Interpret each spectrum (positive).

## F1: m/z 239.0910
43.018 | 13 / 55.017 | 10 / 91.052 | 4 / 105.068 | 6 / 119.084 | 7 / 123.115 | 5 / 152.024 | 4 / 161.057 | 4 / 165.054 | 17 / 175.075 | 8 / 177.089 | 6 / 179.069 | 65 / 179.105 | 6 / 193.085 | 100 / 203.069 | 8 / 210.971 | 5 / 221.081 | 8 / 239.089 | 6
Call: Best ion formula, uncertain: C12H15O5+. This spectrum alone may not be enough to confirm it.
Candidates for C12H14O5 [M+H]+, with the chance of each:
- 3-carboxy-4-methyl-5-propylene-2-furanpropanoic acid, CC=Cc1oc(CCC(=O)O)c(C(=O)O)c1C (21%)
- 3,4-dimethyl-5-carboxyethyl-2-furanacrylic acid, Cc1c(C=CC(=O)O)oc(CCC(=O)O)c1C (3%)
- not listed (76%)
Assigned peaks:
- 43.018 C2H3O+
- 55.017 C3H3O+
- 165.054 C9H9O3+
- 175.075 C11H11O2+
- 179.069 C10H11O3+
- 193.085 C11H13O3+
- 203.069 C12H11O3+
- 221.081 C12H13O4+
- 239.089 C12H15O5+ precursor

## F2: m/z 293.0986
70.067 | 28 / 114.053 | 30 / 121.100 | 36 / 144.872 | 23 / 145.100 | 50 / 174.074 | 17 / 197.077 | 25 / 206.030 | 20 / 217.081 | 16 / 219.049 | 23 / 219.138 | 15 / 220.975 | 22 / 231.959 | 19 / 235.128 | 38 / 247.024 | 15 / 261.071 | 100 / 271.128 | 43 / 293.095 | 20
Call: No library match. Formula: undetermined. Neutral losses: CH4O to 261.071.

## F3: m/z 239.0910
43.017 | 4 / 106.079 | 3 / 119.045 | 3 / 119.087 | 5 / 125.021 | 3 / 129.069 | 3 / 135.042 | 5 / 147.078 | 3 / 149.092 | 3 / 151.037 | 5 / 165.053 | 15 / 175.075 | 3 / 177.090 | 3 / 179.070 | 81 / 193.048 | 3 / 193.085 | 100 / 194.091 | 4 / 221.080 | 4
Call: Likely formula C12H14O5 ([M+H]+, ion C12H15O5+).
Candidates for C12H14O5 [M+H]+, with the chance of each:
- 3-carboxy-4-methyl-5-propylene-2-furanpropanoic acid, CC=Cc1oc(CCC(=O)O)c(C(=O)O)c1C (40%)
- 3,4-dimethyl-5-carboxyethyl-2-furanacrylic acid, Cc1c(C=CC(=O)O)oc(CCC(=O)O)c1C (5%)
- not listed (55%)
Assigned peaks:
- 43.017 C2H3O+
- 165.053 C9H9O3+
- 179.070 C10H11O3+
- 193.085 C11H13O3+

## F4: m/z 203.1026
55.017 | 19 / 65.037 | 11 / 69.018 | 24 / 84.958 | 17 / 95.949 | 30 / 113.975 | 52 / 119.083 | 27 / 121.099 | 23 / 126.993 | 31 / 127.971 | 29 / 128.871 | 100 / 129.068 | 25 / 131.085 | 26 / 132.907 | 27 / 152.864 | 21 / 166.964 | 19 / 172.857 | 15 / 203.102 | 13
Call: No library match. Formula: undetermined. Low-mass fragments fit 55.017 C3H3O+.

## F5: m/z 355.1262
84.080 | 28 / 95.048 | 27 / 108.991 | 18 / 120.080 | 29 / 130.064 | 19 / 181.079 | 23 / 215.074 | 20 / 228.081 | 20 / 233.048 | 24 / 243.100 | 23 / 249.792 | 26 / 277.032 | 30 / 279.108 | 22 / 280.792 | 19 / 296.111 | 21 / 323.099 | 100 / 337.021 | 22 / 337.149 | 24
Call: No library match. Formula: undetermined. Neutral losses: CH4O to 323.099. Low-mass fragments fit 84.080 C5H10N+.

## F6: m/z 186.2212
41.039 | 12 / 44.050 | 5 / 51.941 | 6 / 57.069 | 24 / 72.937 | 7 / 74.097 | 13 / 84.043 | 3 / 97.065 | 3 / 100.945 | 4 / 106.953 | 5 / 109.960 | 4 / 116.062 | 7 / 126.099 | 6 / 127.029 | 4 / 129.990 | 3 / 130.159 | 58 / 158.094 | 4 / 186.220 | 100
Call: Best ion formula, uncertain: C12H28N+. This spectrum alone may not be enough to confirm it.
Assigned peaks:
- 41.039 C3H5+
- 44.050 C2H6N+
- 57.069 C4H9+
- 74.097 C4H12N+
- 130.159 C8H20N+
- 186.220 C12H28N+ precursor

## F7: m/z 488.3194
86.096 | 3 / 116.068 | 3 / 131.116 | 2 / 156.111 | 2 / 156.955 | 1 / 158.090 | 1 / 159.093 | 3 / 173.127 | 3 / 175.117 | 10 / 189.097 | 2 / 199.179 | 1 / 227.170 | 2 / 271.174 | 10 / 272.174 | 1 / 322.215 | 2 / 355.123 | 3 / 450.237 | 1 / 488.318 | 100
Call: Best ion formula, uncertain: C21H42N7O6+.
Assigned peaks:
- 86.096 C5H12N+
- 189.097 C6H13N4O3+
- 271.174 C10H21N7O2+•
- 322.215 C20H26N4+•
- 488.318 C21H42N7O6+ precursor

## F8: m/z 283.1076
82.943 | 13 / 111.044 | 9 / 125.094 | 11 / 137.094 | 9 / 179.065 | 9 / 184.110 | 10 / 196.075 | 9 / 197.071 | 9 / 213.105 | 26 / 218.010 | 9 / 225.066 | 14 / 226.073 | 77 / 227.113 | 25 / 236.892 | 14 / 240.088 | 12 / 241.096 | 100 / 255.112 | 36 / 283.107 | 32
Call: Likely formula C16H14N2O3 ([M+H]+, ion C16H15N2O3+).
Assigned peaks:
- 111.044 C6H7O2+
- 196.075 C13H10NO+
- 197.071 C12H9N2O+
- 225.066 C13H9N2O2+
- 226.073 C13H10N2O2+•
- 240.088 C14H12N2O2+•
- 241.096 C14H13N2O2+
- 255.112 C15H15N2O2+
- 283.107 C16H15N2O3+ precursor

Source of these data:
Organism: Homo sapiens
Acquired on: 6545 Q-TOF LC/MS
Study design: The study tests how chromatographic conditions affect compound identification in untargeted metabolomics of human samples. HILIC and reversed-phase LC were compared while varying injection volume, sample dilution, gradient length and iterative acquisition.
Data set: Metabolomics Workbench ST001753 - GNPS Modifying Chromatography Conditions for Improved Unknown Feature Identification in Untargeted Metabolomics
Keywords: GNPS
